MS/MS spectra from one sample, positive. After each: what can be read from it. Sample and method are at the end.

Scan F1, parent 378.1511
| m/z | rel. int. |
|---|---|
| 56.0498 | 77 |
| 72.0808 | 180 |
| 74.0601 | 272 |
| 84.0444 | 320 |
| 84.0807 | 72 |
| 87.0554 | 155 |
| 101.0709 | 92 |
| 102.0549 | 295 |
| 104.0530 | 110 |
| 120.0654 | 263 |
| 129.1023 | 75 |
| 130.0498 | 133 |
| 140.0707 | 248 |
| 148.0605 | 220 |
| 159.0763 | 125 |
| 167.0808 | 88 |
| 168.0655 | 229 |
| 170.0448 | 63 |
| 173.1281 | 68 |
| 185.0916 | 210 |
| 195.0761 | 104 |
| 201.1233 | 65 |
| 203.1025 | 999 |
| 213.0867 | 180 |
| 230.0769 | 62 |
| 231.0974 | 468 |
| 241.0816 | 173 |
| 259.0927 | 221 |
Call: Tentatively Thr-Glu-Glu, CC(O)C(N)C(=O)NC(CCC(=O)O)C(=O)NC(CCC(=O)O)C(=O)O or a related isomer (C14H23N3O9, [M+H]+). (p = 0.51). RT = 1.0 min.
Assigned peaks: m/z 259.0927 C10H15N2O6+ | m/z 241.0816 C10H13N2O5+ | m/z 231.0974 C9H15N2O5+ | m/z 230.0769 C8H12N3O5+ | m/z 213.0867 C9H13N2O4+ | m/z 203.1025 C8H15N2O4+ | m/z 201.1233 C9H17N2O3+ | m/z 195.0761 C9H11N2O3+ | m/z 185.0916 C8H13N2O3+ | m/z 173.1281 C8H17N2O2+ | m/z 170.0448 C7H8NO4+ | m/z 168.0655 C8H10NO3+ | m/z 167.0808 C8H11N2O2+ | m/z 159.0763 C6H11N2O3+ | m/z 148.0605 C5H10NO4+ | m/z 140.0707 C7H10NO2+ | m/z 130.0498 C5H8NO3+ | m/z 129.1023 C6H13N2O+ | m/z 120.0654 C4H10NO3+ | m/z 102.0549 C4H8NO2+ | m/z 101.0709 C4H9N2O+ | m/z 87.0554 C3H7N2O+ | m/z 84.0807 C5H10N+ | m/z 84.0444 C4H6NO+ | m/z 74.0601 C3H8NO+ | m/z 72.0808 C4H10N+ | m/z 56.0498 C3H6N+
Ranked candidates for C14H23N3O9 [M+H]+: Thr-Glu-Glu, CC(O)C(N)C(=O)NC(CCC(=O)O)C(=O)NC(CCC(=O)O)C(=O)O (0.35) | none of these (0.65)

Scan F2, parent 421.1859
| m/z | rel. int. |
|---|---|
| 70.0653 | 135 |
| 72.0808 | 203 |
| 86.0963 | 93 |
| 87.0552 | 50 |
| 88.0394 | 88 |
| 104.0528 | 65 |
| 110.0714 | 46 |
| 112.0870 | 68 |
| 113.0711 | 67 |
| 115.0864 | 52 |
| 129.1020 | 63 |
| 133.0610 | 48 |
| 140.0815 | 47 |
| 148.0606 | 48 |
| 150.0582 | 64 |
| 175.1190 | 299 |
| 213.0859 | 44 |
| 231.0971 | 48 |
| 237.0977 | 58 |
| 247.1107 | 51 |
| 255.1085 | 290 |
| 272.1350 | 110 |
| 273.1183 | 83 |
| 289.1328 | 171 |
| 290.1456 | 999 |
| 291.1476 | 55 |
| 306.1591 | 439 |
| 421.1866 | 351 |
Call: Ion C15H29N6O6S+, likely [M+H]+ of C15H28N6O6S; structure open. (p = 0.79). RT = 1.6 min.
Assigned peaks: m/z 421.1866 precursor | m/z 306.1591 C11H24N5O3S+ | m/z 290.1456 C10H20N5O5+ | m/z 289.1328 C11H21N4O3S+ | m/z 273.1183 C10H17N4O5+ | m/z 272.1350 C10H18N5O4+ | m/z 255.1085 C10H15N4O4+ | m/z 247.1107 C10H19N2O3S+ | m/z 237.0977 C10H13N4O3+ | m/z 231.0971 C9H15N2O5+ | m/z 175.1190 C6H15N4O2+ | m/z 150.0582 C5H12NO2S+ | m/z 148.0606 C5H10NO4+ | m/z 140.0815 C6H10N3O+ | m/z 133.0610 C4H9N2O3+ | m/z 129.1020 C6H13N2O+ | m/z 115.0864 C5H11N2O+ | m/z 113.0711 C5H9N2O+ | m/z 112.0870 C5H10N3+ | m/z 110.0714 C5H8N3+ | m/z 104.0528 C4H10NS+ | m/z 88.0394 C3H6NO2+ | m/z 87.0552 C3H7N2O+ | m/z 86.0963 C5H12N+ | m/z 72.0808 C4H10N+ | m/z 70.0653 C4H8N+
Ranked candidates for C15H28N6O6S [M+H]+: Met-Asp-Arg, CSCCC(N)C(=O)NC(CC(=O)O)C(=O)NC(CCCN=C(N)N)C(=O)O (0.22) | Asp-Arg-Met, CSCCC(NC(=O)C(CCCN=C(N)N)NC(=O)C(N)CC(=O)O)C(=O)O (0.19) | Met-Arg-Asp, CSCCC(N)C(=O)NC(CCCN=C(N)N)C(=O)NC(CC(=O)O)C(=O)O (0.07) | Asp-Met-Arg, CSCCC(NC(=O)C(N)CC(=O)O)C(=O)NC(CCCN=C(N)N)C(=O)O (0.06) | Arg-Asp-Met, CSCCC(NC(=O)C(CC(=O)O)NC(=O)C(N)CCCN=C(N)N)C(=O)O (0.03) | none of these (0.43)

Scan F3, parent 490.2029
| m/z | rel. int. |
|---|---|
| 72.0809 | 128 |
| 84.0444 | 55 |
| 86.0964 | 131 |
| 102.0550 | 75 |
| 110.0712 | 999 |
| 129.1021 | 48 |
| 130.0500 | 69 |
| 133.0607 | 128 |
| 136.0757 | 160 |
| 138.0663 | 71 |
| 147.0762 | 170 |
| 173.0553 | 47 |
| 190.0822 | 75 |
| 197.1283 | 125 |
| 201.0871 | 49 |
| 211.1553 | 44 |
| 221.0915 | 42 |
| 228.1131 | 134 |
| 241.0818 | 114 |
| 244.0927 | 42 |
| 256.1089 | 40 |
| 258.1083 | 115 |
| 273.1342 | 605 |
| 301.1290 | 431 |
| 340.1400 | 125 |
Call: Low-mass fragments fit 147.0762 C5H11N2O3+, 138.0663 C6H8N3O+, 136.0757 C8H10NO+, 130.0500 C5H8NO3+, 110.0712 C5H8N3+, 102.0550 C4H8NO2+, 86.0964 C5H12N+, 84.0444 C4H6NO+, 72.0809 C4H10N+. RT = 1.4 min

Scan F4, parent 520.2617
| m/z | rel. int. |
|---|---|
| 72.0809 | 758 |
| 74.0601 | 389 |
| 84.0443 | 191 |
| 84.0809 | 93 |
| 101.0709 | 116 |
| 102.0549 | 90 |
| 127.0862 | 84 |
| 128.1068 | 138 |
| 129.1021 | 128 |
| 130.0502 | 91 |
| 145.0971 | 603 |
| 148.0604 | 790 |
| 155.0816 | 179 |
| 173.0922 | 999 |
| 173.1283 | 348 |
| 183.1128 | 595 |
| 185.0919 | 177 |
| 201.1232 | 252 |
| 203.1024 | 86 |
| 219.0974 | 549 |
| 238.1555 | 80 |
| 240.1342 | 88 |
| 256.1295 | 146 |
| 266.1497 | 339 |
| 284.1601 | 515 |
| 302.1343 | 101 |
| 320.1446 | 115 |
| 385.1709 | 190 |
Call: Low-mass fragments fit 173.1283 C8H17N2O2+, 173.0922 C7H13N2O3+, 155.0816 C7H11N2O2+, 148.0604 C5H10NO4+, 145.0971 C6H13N2O2+, 130.0502 C5H8NO3+, 129.1021 C6H13N2O+, 128.1068 C7H14NO+, 127.0862 C6H11N2O+, 102.0549 C4H8NO2+, 101.0709 C4H9N2O+, 84.0809 C5H10N+, 84.0443 C4H6NO+, 74.0601 C3H8NO+, 72.0809 C4H10N+. Ranked ion formulas (unconfirmed): C21H38N5O10+, score 0.18. RT = 1.5 min

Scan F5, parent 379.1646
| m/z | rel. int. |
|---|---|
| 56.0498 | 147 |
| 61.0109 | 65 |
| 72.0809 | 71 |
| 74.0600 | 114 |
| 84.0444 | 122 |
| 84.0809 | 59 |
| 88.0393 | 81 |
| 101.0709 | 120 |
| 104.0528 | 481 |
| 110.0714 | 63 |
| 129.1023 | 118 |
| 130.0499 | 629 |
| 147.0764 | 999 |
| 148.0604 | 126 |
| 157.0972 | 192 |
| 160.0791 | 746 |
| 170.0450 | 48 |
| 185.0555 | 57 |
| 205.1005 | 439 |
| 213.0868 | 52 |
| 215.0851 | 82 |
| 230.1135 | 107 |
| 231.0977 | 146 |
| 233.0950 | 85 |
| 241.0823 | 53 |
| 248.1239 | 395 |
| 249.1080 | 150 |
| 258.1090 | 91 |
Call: Tentatively Met-Thr-Gln, CSCCC(N)C(=O)NC(C(=O)NC(CCC(N)=O)C(=O)O)C(C)O or a related isomer (C14H26N4O6S, [M+H]+). (p = 0.67). RT = 1.5 min.
Assigned peaks: m/z 258.1090 C10H16N3O5+ | m/z 249.1080 C9H17N2O6+ | m/z 248.1239 C9H18N3O5+ | m/z 241.0823 C10H13N2O5+ | m/z 233.0950 C9H17N2O3S+ | m/z 231.0977 C9H15N2O5+ | m/z 230.1135 C9H16N3O4+ | m/z 215.0851 C9H15N2O2S+ | m/z 213.0868 C9H13N2O4+ | m/z 205.1005 C8H17N2O2S+ | m/z 185.0555 C7H9N2O4+ | m/z 170.0450 C7H8NO4+ | m/z 160.0791 C7H14NOS+ | m/z 157.0972 C7H13N2O2+ | m/z 148.0604 C5H10NO4+ | m/z 147.0764 C5H11N2O3+ | m/z 130.0499 C5H8NO3+ | m/z 129.1023 C6H13N2O+ | m/z 110.0714 C5H8N3+ | m/z 104.0528 C4H10NS+ | m/z 101.0709 C4H9N2O+ | m/z 88.0393 C3H6NO2+ | m/z 84.0809 C5H10N+ | m/z 84.0444 C4H6NO+ | m/z 74.0600 C3H8NO+ | m/z 72.0809 C4H10N+ | m/z 61.0109 C2H5S+ | m/z 56.0498 C3H6N+
Ranked candidates for C14H26N4O6S [M+H]+: Met-Thr-Gln, CSCCC(N)C(=O)NC(C(=O)NC(CCC(N)=O)C(=O)O)C(C)O (0.67) | none of these (0.33)

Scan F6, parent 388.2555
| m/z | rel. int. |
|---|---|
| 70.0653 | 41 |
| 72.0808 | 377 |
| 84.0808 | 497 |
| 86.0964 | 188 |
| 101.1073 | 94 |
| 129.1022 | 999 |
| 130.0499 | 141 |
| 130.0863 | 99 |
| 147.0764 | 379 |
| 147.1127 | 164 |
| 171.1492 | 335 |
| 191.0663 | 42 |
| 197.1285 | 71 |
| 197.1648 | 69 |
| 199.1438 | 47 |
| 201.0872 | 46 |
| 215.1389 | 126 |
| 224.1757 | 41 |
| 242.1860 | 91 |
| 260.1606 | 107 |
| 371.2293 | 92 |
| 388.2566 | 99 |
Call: Ion C17H34N5O5+, likely [M+H]+ of C17H33N5O5; structure open. (p = 0.96). RT = 1.3 min.
Assigned peaks: m/z 388.2566 precursor | m/z 371.2293 C17H31N4O5+ (loss of NH3) | m/z 260.1606 C11H22N3O4+ | m/z 242.1860 C12H24N3O2+ | m/z 224.1757 C12H22N3O+ | m/z 215.1389 C10H19N2O3+ | m/z 201.0872 C8H13N2O4+ | m/z 199.1438 C10H19N2O2+ | m/z 197.1648 C11H21N2O+ | m/z 197.1285 C10H17N2O2+ | m/z 191.0663 C6H11N2O5+ | m/z 171.1492 C9H19N2O+ | m/z 147.1127 C6H15N2O2+ | m/z 147.0764 C5H11N2O3+ | m/z 130.0863 C6H12NO2+ | m/z 130.0499 C5H8NO3+ | m/z 129.1022 C6H13N2O+ | m/z 101.1073 C5H13N2+ | m/z 86.0964 C5H12N+ | m/z 84.0808 C5H10N+ | m/z 72.0808 C4H10N+ | m/z 70.0653 C4H8N+
Ranked candidates for C17H33N5O5 [M+H]+: Lys-Leu-Gln, CC(C)CC(NC(=O)C(N)CCCCN)C(=O)NC(CCC(N)=O)C(=O)O (0.14) | Lys-Ile-Gln, CCC(C)C(NC(=O)C(N)CCCCN)C(=O)NC(CCC(N)=O)C(=O)O (0.04) | none of these (0.82)

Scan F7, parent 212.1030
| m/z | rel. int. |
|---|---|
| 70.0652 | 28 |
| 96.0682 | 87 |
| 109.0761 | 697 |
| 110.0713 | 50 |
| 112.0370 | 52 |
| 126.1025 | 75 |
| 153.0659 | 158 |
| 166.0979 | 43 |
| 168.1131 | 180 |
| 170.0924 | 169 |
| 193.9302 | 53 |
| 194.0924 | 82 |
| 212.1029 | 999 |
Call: [M+H]+ of C9H13N3O3, probably N-Acetyl-3-methylhistidine, CC(=O)NC(Cc1cncn1C)C(=O)O. (p = 0.70). RT = 0.8 min.
Assigned peaks: m/z 212.1029 precursor | m/z 194.0924 C9H12N3O2+ (loss of H2O) | m/z 170.0924 C7H12N3O2+ (loss of C2H2O) | m/z 168.1131 C8H14N3O+ (loss of CO2) | m/z 166.0979 C8H12N3O+ (loss of CH2O2) | m/z 153.0659 C7H9N2O2+ (*C(Cc1cncn1C)C(=O)O) | m/z 126.1025 C6H12N3+ (loss of C3H2O3) | m/z 110.0713 C5H8N3+ histidine immonium | m/z 109.0761 C6H9N2+ | m/z 70.0652 C4H8N+
Ranked candidates for C9H13N3O3 [M+H]+: N-Acetyl-3-methylhistidine, CC(=O)NC(Cc1cncn1C)C(=O)O (0.70) | N-Acetyl-1-methyl-histidine, CC(=O)NC(Cc1cn(C)cn1)C(=O)O (0.07) | none of these (0.23)

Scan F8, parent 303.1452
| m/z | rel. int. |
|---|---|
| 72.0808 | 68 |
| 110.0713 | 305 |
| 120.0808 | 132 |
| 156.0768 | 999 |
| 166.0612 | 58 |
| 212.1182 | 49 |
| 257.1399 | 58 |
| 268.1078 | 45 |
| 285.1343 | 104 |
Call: Tentatively Phe-his, NC(Cc1ccccc1)C(=O)NC(Cc1cnc[nH]1)C(=O)O or a related isomer (C15H18N4O3, [M+H]+). (p = 0.68). RT = 1.4 min.
Assigned peaks: m/z 285.1343 C15H17N4O2+ (loss of H2O) | m/z 268.1078 C15H14N3O2+ (loss of H2O + NH3) | m/z 257.1399 C14H17N4O+ (loss of CH2O2) | m/z 212.1182 C13H14N3+ (loss of C2H5NO3) | m/z 166.0612 C7H8N3O2+ | m/z 156.0768 C6H10N3O2+ | m/z 120.0808 C8H10N+ | m/z 110.0713 C5H8N3+ | m/z 72.0808 C4H10N+
Ranked candidates for C15H18N4O3 [M+H]+: Phe-his, NC(Cc1ccccc1)C(=O)NC(Cc1cnc[nH]1)C(=O)O (0.68) | NC(Cc1ccccc1)C(=O)C(c1cnc[nH]1)C(N)C(=O)O (0.05) | none of these (0.27)

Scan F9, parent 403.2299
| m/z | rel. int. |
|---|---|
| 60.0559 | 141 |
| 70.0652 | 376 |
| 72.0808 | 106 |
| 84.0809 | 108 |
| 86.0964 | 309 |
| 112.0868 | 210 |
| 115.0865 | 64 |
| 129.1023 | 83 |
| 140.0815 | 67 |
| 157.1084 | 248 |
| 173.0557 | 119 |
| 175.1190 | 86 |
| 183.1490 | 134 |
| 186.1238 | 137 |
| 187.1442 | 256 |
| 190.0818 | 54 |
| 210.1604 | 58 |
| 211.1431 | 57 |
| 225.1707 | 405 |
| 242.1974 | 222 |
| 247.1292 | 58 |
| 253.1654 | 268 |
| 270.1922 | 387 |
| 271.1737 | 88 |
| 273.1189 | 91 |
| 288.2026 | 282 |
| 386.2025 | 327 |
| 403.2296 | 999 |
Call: Tentatively Arg-Ile-Asp, CCC(C)C(NC(=O)C(N)CCCN=C(N)N)C(=O)NC(CC(=O)O)C(=O)O or a related isomer (C16H30N6O6, [M+H]+). (p = 0.51). RT = 1.6 min.
Assigned peaks: m/z 403.2296 precursor | m/z 386.2025 C16H28N5O6+ (loss of NH3) | m/z 288.2026 C12H26N5O3+ | m/z 273.1189 C10H17N4O5+ | m/z 270.1922 C12H24N5O2+ | m/z 247.1292 C10H19N2O5+ | m/z 242.1974 C11H24N5O+ | m/z 225.1707 C11H21N4O+ | m/z 210.1604 C11H20N3O+ | m/z 190.0818 C6H12N3O4+ | m/z 187.1442 C9H19N2O2+ | m/z 186.1238 C8H16N3O2+ | m/z 183.1490 C10H19N2O+ | m/z 175.1190 C6H15N4O2+ | m/z 173.0557 C6H9N2O4+ | m/z 157.1084 C6H13N4O+ | m/z 140.0815 C6H10N3O+ | m/z 129.1023 C6H13N2O+ | m/z 115.0865 C5H11N2O+ | m/z 112.0868 C5H10N3+ | m/z 86.0964 C5H12N+ | m/z 84.0809 C5H10N+ | m/z 72.0808 C4H10N+ | m/z 70.0652 C4H8N+
Ranked candidates for C16H30N6O6 [M+H]+: Arg-Ile-Asp, CCC(C)C(NC(=O)C(N)CCCN=C(N)N)C(=O)NC(CC(=O)O)C(=O)O (0.10) | Arg-Leu-Asp, CC(C)CC(NC(=O)C(N)CCCN=C(N)N)C(=O)NC(CC(=O)O)C(=O)O (0.09) | none of these (0.81)

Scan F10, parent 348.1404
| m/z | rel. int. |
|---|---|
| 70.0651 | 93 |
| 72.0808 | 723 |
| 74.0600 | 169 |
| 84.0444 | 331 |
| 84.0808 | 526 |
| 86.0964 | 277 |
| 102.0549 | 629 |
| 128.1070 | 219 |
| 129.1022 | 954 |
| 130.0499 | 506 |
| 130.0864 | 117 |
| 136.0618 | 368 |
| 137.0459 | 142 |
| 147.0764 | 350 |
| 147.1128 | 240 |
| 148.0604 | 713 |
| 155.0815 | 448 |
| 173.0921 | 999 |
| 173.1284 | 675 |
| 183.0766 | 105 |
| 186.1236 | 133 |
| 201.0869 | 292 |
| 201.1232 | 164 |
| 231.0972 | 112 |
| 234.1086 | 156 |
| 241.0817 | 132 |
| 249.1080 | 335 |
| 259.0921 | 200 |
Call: Tentatively Glu-Ala-Glu, CC(NC(=O)C(N)CCC(=O)O)C(=O)NC(CCC(=O)O)C(=O)O or a related isomer (C13H21N3O8, [M+H]+). (p = 0.50). RT = 0.7 min.
Assigned peaks: m/z 259.0921 C10H15N2O6+ (loss of C3H7NO2) | m/z 249.1080 C9H17N2O6+ (loss of C4H5NO2) | m/z 241.0817 C10H13N2O5+ | m/z 234.1086 C8H16N3O5+ | m/z 231.0972 C9H15N2O5+ | m/z 201.1232 C9H17N2O3+ | m/z 201.0869 C8H13N2O4+ | m/z 186.1236 C8H16N3O2+ | m/z 183.0766 C8H11N2O3+ | m/z 173.1284 C8H17N2O2+ | m/z 173.0921 C7H13N2O3+ | m/z 155.0815 C7H11N2O2+ | m/z 148.0604 C5H10NO4+ | m/z 147.1128 C6H15N2O2+ | m/z 147.0764 C5H11N2O3+ | m/z 130.0864 C6H12NO2+ | m/z 130.0499 C5H8NO3+ | m/z 129.1022 C6H13N2O+ | m/z 128.1070 C7H14NO+ | m/z 102.0549 C4H8NO2+ | m/z 86.0964 C5H12N+ | m/z 84.0808 C5H10N+ | m/z 84.0444 C4H6NO+ | m/z 74.0600 C3H8NO+ | m/z 72.0808 C4H10N+ | m/z 70.0651 C4H8N+
Ranked candidates for C13H21N3O8 [M+H]+: Glu-Ala-Glu, CC(NC(=O)C(N)CCC(=O)O)C(=O)NC(CCC(=O)O)C(=O)O (0.26) | Ala-Glu-Glu, CC(N)C(=O)NC(CCC(=O)O)C(=O)NC(CCC(=O)O)C(=O)O (0.08) | none of these (0.66)

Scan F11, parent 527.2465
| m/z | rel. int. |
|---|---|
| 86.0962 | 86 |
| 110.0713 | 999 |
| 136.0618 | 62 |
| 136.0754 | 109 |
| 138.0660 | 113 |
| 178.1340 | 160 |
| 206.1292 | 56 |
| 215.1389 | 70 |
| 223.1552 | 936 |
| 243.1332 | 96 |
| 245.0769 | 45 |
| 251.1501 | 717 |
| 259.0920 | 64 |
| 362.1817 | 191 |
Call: Best ion formula, uncertain: C22H35N6O9+. Likely class: Polypeptides. (p = 0.58). RT = 1.2 min.
Assigned peaks: m/z 259.0920 C10H15N2O6+ | m/z 251.1501 C12H19N4O2+ | m/z 245.0769 C9H13N2O6+ | m/z 243.1332 C11H19N2O4+ | m/z 223.1552 C11H19N4O+ | m/z 215.1389 C10H19N2O3+ | m/z 206.1292 C11H16N3O+ | m/z 178.1340 C10H16N3+ | m/z 138.0660 C6H8N3O+ | m/z 136.0754 C8H10NO+ | m/z 136.0618 C5H6N5+ | m/z 110.0713 C5H8N3+ | m/z 86.0962 C5H12N+

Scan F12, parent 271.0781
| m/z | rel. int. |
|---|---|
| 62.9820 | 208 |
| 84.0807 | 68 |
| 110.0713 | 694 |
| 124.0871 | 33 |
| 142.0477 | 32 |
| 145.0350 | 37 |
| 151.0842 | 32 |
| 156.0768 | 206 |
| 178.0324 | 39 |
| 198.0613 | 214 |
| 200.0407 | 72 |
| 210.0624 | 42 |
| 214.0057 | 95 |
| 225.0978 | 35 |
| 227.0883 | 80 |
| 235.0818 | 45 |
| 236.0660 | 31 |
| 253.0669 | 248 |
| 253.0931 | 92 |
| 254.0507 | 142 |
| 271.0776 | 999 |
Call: Neutral losses: NH3 to 254.0507, H2O to 253.0669, CO2 to 227.0883. Low-mass fragments fit 84.0807 C5H10N+. RT = 0.6 min

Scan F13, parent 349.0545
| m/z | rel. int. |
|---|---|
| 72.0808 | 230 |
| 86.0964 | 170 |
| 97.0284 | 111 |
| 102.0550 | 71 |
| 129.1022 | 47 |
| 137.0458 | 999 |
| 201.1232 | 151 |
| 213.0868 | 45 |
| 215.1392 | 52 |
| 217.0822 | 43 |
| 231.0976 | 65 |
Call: Tentatively Inosine-5'-monophosphate, O=c1nc[nH]c2c1ncn2C1OC(COP(=O)(O)O)C(O)C1O (C10H13N4O8P, [M+H]+). (p = 0.56). RT = 1.2 min.
Assigned peaks: m/z 217.0822 C8H13N2O5+ | m/z 213.0868 C9H13N2O4+ | m/z 137.0458 C5H5N4O+ | m/z 102.0550 C4H8NO2+ | m/z 97.0284 C5H5O2+ | m/z 72.0808 C4H10N+
Ranked candidates for C10H13N4O8P [M+H]+: Inosine-5'-monophosphate, O=c1nc[nH]c2c1ncn2C1OC(COP(=O)(O)O)C(O)C1O (0.56) | inosine 3'-monophosphate, O=P(O)(O)OC1C(CO)OC(n2cnc3c(O)ncnc32)C1O (0.08) | O=P(O)(O)OCC1OC(n2cnc3nc(O)ncc32)C(O)C1O (0.07) | Inosine 2'-phosphate, O=c1nc[nH]c2c1ncn2C1OC(CO)C(O)C1OP(=O)(O)O (0.06) | none of these (0.23)

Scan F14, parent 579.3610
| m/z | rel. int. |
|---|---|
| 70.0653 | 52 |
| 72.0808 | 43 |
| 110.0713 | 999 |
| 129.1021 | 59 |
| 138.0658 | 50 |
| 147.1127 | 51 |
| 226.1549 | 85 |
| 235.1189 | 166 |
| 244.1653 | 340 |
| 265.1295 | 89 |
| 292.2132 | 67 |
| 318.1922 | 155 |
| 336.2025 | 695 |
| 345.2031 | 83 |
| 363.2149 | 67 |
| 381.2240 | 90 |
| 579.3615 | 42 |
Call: Low-mass fragments fit 147.1127 C6H15N2O2+, 129.1021 C6H13N2O+, 110.0713 C5H8N3+, 70.0653 C4H8N+. RT = 1.6 min

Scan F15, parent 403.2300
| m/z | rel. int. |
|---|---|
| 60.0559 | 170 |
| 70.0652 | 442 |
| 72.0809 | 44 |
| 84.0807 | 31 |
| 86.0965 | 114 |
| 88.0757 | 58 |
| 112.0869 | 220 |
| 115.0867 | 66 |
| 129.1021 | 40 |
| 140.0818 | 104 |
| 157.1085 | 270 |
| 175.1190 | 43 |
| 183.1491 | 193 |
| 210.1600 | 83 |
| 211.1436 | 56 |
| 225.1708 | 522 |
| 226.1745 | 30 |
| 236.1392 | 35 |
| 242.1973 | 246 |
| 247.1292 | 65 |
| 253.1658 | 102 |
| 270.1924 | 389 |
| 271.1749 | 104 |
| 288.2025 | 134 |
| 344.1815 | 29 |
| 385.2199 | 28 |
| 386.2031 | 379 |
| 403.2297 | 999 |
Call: Tentatively Arg-Ile-Asp, CCC(C)C(NC(=O)C(N)CCCN=C(N)N)C(=O)NC(CC(=O)O)C(=O)O or a related isomer (C16H30N6O6, [M+H]+). Likely class: Polypeptides. (p = 0.51). RT = 0.8 min.
Assigned peaks: m/z 403.2297 precursor | m/z 386.2031 C16H28N5O6+ (loss of NH3) | m/z 385.2199 C16H29N6O5+ (loss of H2O) | m/z 344.1815 C15H26N3O6+ (loss of CH5N3) | m/z 288.2025 C12H26N5O3+ | m/z 270.1924 C12H24N5O2+ | m/z 253.1658 C12H21N4O2+ | m/z 247.1292 C10H19N2O5+ | m/z 242.1973 C11H24N5O+ | m/z 236.1392 C12H18N3O2+ | m/z 225.1708 C11H21N4O+ | m/z 211.1436 C11H19N2O2+ | m/z 210.1600 C11H20N3O+ | m/z 183.1491 C10H19N2O+ | m/z 175.1190 C6H15N4O2+ | m/z 157.1085 C6H13N4O+ | m/z 140.0818 C6H10N3O+ | m/z 129.1021 C6H13N2O+ | m/z 115.0867 C5H11N2O+ | m/z 112.0869 C5H10N3+ | m/z 88.0757 C4H10NO+ | m/z 86.0965 C5H12N+ | m/z 84.0807 C5H10N+ | m/z 72.0809 C4H10N+ | m/z 70.0652 C4H8N+
Ranked candidates for C16H30N6O6 [M+H]+: Arg-Ile-Asp, CCC(C)C(NC(=O)C(N)CCCN=C(N)N)C(=O)NC(CC(=O)O)C(=O)O (0.10) | Arg-Leu-Asp, CC(C)CC(NC(=O)C(N)CCCN=C(N)N)C(=O)NC(CC(=O)O)C(=O)O (0.09) | none of these (0.81)

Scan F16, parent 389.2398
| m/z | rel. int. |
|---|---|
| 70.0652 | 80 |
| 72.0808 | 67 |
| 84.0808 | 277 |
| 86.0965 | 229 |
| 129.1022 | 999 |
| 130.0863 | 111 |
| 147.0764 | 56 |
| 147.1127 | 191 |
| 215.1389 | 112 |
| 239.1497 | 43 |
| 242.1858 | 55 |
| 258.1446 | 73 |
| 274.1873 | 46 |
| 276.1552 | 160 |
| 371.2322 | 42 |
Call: Tentatively glutamylleucyllysine, CC(C)CC(NC(=O)C(N)CCC(=O)O)C(=O)NC(CCCCN)C(=O)O or a related isomer (C17H32N4O6, [M+H]+). Likely class: Polypeptides. (p = 0.52). RT = 0.7 min.
Assigned peaks: m/z 276.1552 C11H22N3O5+ | m/z 258.1446 C11H20N3O4+ | m/z 242.1858 C12H24N3O2+ | m/z 215.1389 C10H19N2O3+ | m/z 147.1127 C6H15N2O2+ | m/z 147.0764 C5H11N2O3+ | m/z 130.0863 C6H12NO2+ | m/z 129.1022 C6H13N2O+ | m/z 86.0965 C5H12N+ | m/z 84.0808 C5H10N+ | m/z 72.0808 C4H10N+ | m/z 70.0652 C4H8N+
Ranked candidates for C17H32N4O6 [M+H]+: glutamylleucyllysine, CC(C)CC(NC(=O)C(N)CCC(=O)O)C(=O)NC(CCCCN)C(=O)O (0.21) | leucylglutamyllysine, CC(C)CC(N)C(=O)NC(CCC(=O)O)C(=O)NC(CCCCN)C(=O)O (0.09) | glutamylisoleucyllysine, CCC(C)C(NC(=O)C(N)CCC(=O)O)C(=O)NC(CCCCN)C(=O)O (0.06) | IEK, CCC(C)C(N)C(=O)NC(CCC(=O)O)C(=O)NC(CCCCN)C(=O)O (0.04) | none of these (0.60)

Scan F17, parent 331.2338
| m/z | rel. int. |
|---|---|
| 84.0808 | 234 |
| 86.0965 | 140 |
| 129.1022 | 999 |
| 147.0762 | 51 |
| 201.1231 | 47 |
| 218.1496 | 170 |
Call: Tentatively Lys-Leu-Ala, CC(C)CC(NC(=O)C(N)CCCCN)C(=O)NC(C)C(=O)O or a related isomer (C15H30N4O4, [M+H]+). (p = 0.51). RT = 0.8 min.
Assigned peaks: m/z 218.1496 C9H20N3O3+ | m/z 201.1231 C9H17N2O3+ | m/z 147.0762 C5H11N2O3+ | m/z 129.1022 C6H13N2O+ | m/z 86.0965 C5H12N+ | m/z 84.0808 C5H10N+

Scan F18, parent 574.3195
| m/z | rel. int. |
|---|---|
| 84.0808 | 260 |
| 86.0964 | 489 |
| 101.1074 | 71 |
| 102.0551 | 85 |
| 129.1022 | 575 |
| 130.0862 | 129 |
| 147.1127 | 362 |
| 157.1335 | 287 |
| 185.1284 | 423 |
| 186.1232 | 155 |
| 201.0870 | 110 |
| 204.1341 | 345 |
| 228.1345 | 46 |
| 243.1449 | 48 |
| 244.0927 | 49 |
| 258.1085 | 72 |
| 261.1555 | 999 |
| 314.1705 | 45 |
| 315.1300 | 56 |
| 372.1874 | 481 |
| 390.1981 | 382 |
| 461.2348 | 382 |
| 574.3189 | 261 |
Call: Ion C24H44N7O9+, likely [M+H]+ of C24H43N7O9; structure open. (p = 0.70). RT = 1.6 min.
Assigned peaks: m/z 574.3189 precursor | m/z 461.2348 C18H33N6O8+ | m/z 390.1981 C15H28N5O7+ | m/z 372.1874 C15H26N5O6+ | m/z 315.1300 C12H19N4O6+ | m/z 314.1705 C14H24N3O5+ | m/z 261.1555 C10H21N4O4+ | m/z 258.1085 C10H16N3O5+ | m/z 244.0927 C9H14N3O5+ | m/z 243.1449 C10H19N4O3+ | m/z 228.1345 C10H18N3O3+ | m/z 204.1341 C8H18N3O3+ | m/z 201.0870 C8H13N2O4+ | m/z 186.1232 C8H16N3O2+ | m/z 185.1284 C9H17N2O2+ | m/z 157.1335 C8H17N2O+ | m/z 147.1127 C6H15N2O2+ | m/z 130.0862 C6H12NO2+ | m/z 129.1022 C6H13N2O+ | m/z 102.0551 C4H8NO2+ | m/z 101.1074 C5H13N2+ | m/z 86.0964 C5H12N+ | m/z 84.0808 C5H10N+
Ranked candidates for C24H43N7O9 [M+H]+: CCC(C)C(NC(=O)CNC(=O)C(N)CCC(=O)O)C(=O)NC(C)C(=O)NCC(=O)NC(CCCCN)C(=O)O (0.06) | CCC(C)C(NC(=O)C(C)NC(=O)CCC(N)C(=O)O)C(=O)NC(CCCCNC(=O)CNC(=O)CN)C(=O)O (in silico) (0.04) | CCC(C)C(NC(=O)C(C)N)C(=O)NC(CCC(=O)O)C(=O)NC(CC(N)=O)C(=O)NC(CCCCN)C(=O)O (in silico) (0.03) | none of these (0.87)

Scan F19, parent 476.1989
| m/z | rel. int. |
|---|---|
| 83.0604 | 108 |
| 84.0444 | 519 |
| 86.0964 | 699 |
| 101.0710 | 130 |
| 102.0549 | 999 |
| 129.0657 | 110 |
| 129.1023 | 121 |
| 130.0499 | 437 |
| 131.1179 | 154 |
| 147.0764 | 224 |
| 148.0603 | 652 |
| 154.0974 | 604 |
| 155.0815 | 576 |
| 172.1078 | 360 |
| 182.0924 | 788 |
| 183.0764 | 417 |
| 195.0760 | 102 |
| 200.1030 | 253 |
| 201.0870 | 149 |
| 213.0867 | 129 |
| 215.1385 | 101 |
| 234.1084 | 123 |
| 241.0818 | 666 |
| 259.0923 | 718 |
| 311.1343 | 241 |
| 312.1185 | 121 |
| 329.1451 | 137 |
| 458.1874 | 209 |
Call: Neutral losses: H2O to 458.1874. Ranked ion formulas (unconfirmed): C18H30N5O10+, score 0.66. If right, neutral C18H29N5O10, [M+H]+. If C18H30N5O10+: fragments: 458.1874 C18H28N5O9+, 312.1185 C13H18N3O6+, 259.0923 C10H15N2O6+, 241.0818 C10H13N2O5+, 234.1084 C8H16N3O5+, 215.1385 C10H19N2O3+, 213.0867 C9H13N2O4+, 201.0870 C8H13N2O4+, 200.1030 C8H14N3O3+, 195.0760 C9H11N2O3+, 183.0764 C8H11N2O3+, 182.0924 C8H12N3O2+, 172.1078 C7H14N3O2+, 155.0815 C7H11N2O2+, 154.0974 C7H12N3O+, 148.0603 C5H10NO4+, 147.0764 C5H11N2O3+, 131.1179 C6H15N2O+, 130.0499 C5H8NO3+, 129.1023 C6H13N2O+, 129.0657 C5H9N2O2+, 102.0549 C4H8NO2+, 101.0710 C4H9N2O+, 86.0964 C5H12N+, 84.0444 C4H6NO+, 83.0604 C4H7N2+. RT = 1.4 min

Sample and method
Source given for the study: Mammalia
Mass spectrometer: Q Exactive
Extract: 50% methanol
Method: LC-MS/MS, Q Exactive, DDA
Material: in vitro digested food
Title: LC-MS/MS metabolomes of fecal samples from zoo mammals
Tags: Feces
